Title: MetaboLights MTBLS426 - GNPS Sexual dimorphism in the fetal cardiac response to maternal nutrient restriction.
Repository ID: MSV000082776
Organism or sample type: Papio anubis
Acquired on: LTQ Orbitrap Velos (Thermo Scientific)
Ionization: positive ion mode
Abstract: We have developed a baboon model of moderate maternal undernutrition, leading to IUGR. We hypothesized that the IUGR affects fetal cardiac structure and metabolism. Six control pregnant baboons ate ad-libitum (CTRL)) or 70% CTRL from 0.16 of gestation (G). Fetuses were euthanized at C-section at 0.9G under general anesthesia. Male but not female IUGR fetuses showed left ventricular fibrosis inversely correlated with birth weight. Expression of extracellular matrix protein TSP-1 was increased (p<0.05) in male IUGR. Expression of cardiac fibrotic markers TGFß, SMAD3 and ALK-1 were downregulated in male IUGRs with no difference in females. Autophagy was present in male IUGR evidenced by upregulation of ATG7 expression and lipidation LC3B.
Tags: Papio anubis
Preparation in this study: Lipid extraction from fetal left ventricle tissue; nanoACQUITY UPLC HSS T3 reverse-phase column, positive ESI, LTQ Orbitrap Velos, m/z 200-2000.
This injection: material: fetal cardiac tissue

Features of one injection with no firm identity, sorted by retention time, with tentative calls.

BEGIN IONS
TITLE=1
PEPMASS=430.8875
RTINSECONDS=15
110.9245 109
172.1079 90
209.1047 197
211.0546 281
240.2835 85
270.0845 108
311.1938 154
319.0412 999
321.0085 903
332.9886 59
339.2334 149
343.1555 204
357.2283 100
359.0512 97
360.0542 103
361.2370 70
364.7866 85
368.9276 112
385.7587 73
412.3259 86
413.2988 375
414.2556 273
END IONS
Reads as inorganic or metal-containing ion. A better scan would help confirm this.

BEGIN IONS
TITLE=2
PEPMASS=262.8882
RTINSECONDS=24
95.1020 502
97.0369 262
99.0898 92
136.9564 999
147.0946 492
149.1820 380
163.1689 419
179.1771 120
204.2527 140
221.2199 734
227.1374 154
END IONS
Reads as inorganic or metal-containing ion. A better scan would help confirm this.

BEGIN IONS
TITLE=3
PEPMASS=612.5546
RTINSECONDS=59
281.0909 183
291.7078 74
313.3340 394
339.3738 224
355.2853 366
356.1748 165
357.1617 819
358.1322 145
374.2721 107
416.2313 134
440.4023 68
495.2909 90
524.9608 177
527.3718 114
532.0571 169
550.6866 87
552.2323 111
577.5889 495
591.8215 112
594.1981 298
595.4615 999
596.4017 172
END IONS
Tentative composition C37H74NO5+. Much of the strong signal is not assigned to this ion.

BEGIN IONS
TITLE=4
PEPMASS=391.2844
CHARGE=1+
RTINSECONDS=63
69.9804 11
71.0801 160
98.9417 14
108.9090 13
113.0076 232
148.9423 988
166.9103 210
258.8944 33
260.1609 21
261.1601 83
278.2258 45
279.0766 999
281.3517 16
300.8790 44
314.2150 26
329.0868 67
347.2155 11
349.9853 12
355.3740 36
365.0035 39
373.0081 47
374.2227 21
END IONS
Tentative composition C24H39O4+. A better scan would help confirm this. Much of the strong signal is not assigned to this ion.

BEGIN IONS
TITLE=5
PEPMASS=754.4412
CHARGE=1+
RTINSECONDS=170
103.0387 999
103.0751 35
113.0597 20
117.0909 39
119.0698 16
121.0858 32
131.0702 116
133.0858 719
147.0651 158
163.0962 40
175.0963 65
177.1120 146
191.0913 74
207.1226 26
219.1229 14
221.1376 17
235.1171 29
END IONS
Likely formula C32H64O18 ([M+NH4]+, ion C32H68NO18+).
Annotated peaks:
103.0387: C4H7O3+
131.0702: C6H11O3+
133.0858: C6H13O3+
147.0651: C6H11O4+
163.0962: C7H15O4+
175.0963: C8H15O4+
177.1120: C8H17O4+
191.0913: C8H15O5+

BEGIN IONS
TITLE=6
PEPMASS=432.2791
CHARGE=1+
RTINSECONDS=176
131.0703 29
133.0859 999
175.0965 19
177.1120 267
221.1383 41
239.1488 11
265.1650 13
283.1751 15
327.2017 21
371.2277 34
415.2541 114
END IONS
[M+NH4]+ of C18H38O10; best candidate, uncertain: Nonaethylene glycol, OCCOCCOCCOCCOCCOCCOCCOCCOCCO. Likely class: Organooxygen compounds.
Ranked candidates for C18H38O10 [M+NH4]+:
Nonaethylene glycol, OCCOCCOCCOCCOCCOCCOCCOCCOCCO, p=69%
something else, p=31%
Annotated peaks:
133.0859: C6H13O3+
177.1120: C8H17O4+
221.1383: C10H21O5+
415.2541: C18H39O10+ (NH3 lost)

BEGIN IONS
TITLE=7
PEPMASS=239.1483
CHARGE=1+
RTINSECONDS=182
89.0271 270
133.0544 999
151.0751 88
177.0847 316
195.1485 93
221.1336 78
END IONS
Composition C10H23O6+; not identified further. A better scan would help confirm this. Much of the strong signal is not assigned to this ion.

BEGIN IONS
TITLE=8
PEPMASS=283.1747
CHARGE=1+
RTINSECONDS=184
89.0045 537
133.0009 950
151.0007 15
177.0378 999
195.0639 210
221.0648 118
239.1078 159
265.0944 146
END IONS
Composition C12H27O7+; not identified further. A better scan would help confirm this. Much of the strong signal is not assigned to this ion.

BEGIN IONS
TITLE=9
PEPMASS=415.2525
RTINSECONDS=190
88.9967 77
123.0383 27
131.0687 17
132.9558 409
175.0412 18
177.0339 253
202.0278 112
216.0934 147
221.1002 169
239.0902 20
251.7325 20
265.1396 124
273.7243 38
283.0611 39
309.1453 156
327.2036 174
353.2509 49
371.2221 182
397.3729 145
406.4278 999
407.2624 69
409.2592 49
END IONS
Tentative composition C18H39O10+. A better scan would help confirm this. Much of the strong signal is not assigned to this ion.

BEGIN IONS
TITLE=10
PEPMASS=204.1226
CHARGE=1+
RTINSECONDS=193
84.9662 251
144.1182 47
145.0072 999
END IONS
Composition C9H18NO4+; not identified further. Much of the strong signal is not assigned to this ion.

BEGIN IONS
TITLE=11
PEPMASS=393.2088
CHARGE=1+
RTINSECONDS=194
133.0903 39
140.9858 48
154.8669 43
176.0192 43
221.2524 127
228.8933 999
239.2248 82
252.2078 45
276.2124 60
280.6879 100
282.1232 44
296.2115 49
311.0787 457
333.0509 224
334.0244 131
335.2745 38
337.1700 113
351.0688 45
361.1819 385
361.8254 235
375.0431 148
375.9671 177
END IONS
Tentative composition C16H34NaO9+. This ion alone may not settle the call.

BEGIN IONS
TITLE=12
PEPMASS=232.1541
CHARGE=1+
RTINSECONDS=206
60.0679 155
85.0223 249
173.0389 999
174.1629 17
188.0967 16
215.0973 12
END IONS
Composition C11H22NO4+; not identified further. A better scan would help confirm this. Much of the strong signal is not assigned to this ion.

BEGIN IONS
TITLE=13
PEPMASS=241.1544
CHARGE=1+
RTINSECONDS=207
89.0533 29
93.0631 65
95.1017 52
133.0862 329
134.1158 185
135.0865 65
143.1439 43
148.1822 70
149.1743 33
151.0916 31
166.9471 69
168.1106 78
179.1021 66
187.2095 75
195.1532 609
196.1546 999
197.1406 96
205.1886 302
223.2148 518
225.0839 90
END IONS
Tentative composition C12H21N2O3+. A better scan would help confirm this. Much of the strong signal is not assigned to this ion.

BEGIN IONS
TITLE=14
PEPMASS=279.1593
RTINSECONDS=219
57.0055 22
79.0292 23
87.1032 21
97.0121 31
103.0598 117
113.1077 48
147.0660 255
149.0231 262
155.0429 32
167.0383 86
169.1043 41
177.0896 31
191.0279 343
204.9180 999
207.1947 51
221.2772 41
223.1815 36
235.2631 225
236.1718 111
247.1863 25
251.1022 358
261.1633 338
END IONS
Tentative composition C16H23O4+. A better scan would help confirm this. Much of the strong signal is not assigned to this ion.

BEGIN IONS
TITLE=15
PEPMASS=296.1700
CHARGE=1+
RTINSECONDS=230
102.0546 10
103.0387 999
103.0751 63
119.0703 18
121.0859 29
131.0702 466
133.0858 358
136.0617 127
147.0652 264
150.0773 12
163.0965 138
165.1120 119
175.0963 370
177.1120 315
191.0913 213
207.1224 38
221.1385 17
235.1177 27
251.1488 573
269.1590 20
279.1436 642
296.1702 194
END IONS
[M+NH4]+ of C12H22O7; best candidate, uncertain: 1,4,7,10,13,16-hexaoxacyclooctadecan-2-one, O=C1COCCOCCOCCOCCOCCO1.
Ranked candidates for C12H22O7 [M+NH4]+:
1,4,7,10,13,16-hexaoxacyclooctadecan-2-one, O=C1COCCOCCOCCOCCOCCO1, p=62%
something else, p=38%
Annotated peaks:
103.0387: C4H7O3+ (C8H19NO4 lost)
103.0751: C5H11O2+ (C7H15NO5 lost)
131.0702: C6H11O3+ (C6H15NO4 lost)
133.0858: C6H13O3+ (C6H13NO4 lost)
147.0652: C6H11O4+ (C6H15NO3 lost)
163.0965: C7H15O4+ (C5H11NO3 lost)
165.1120: C7H17O4+ (C5H9NO3 lost)
175.0963: C8H15O4+ (C4H11NO3 lost)
177.1120: C8H17O4+ (C4H9NO3 lost)
191.0913: C8H15O5+ (C4H11NO2 lost)
251.1488: C11H23O6+ (CH3NO lost)
279.1436: C12H23O7+ (NH3 lost)
296.1702: precursor

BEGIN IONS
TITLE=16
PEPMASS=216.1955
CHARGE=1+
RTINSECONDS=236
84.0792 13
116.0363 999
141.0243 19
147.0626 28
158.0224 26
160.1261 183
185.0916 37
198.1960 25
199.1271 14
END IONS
Tentative composition C12H26NO2+. Much of the strong signal is not assigned to this ion.

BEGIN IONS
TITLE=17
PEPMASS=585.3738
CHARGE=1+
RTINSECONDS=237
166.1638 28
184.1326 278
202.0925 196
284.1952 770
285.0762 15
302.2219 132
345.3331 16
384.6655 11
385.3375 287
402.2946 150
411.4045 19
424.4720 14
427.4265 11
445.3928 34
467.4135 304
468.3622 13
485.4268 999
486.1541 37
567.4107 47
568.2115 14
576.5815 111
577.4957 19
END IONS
Tentative composition C30H53N2O9+. A better scan would help confirm this. Much of the strong signal is not assigned to this ion.

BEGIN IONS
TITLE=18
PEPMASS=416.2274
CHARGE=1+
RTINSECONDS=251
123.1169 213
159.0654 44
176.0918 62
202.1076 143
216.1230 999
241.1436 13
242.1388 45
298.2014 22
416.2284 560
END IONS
Likely formula C20H33NO8 ([M+H]+, ion C20H34NO8+).
Ranked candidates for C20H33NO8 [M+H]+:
COC(=O)CCC(=O)OCCN1C(C)(C)CC(OC(=O)CCC(=O)O)CC1(C)C (in silico), p=13%
something else, p=87%
Annotated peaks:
123.1169: C9H15+
159.0654: C7H11O4+
176.0918: C7H14NO4+
202.1076: C9H16NO4+
216.1230: C10H18NO4+
242.1388: C12H20NO4+ (C8H14O4 lost)
416.2284: precursor

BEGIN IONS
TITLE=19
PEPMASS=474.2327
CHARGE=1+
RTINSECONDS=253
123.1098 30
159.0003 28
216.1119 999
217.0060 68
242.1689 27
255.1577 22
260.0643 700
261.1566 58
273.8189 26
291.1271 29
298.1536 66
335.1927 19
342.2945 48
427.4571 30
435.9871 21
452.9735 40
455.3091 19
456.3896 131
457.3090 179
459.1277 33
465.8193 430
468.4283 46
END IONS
Tentative composition C22H36NO10+. A better scan would help confirm this. Much of the strong signal is not assigned to this ion.

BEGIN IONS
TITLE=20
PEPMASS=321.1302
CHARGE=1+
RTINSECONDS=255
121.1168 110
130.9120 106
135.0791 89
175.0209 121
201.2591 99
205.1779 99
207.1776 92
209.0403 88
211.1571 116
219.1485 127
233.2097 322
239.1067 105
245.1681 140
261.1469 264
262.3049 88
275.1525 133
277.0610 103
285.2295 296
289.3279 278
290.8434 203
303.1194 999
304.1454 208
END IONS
Tentative composition C15H22NaO6+. Much of the strong signal is not assigned to this ion.

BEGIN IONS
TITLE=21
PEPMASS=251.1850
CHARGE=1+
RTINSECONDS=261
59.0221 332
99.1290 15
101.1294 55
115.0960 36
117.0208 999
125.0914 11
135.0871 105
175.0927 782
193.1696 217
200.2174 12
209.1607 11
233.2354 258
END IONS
Composition C12H27O5+; not identified further. A better scan would help confirm this. Much of the strong signal is not assigned to this ion.

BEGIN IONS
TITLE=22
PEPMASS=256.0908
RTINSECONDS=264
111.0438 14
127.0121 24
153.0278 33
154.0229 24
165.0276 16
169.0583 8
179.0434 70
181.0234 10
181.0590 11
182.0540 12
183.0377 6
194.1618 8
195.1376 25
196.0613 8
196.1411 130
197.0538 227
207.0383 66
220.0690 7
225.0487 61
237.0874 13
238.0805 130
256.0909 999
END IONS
Mass differences fit H2O to 238.0805, CH5N to 225.0487. Small ions: 111.0438 C6H7O2+.
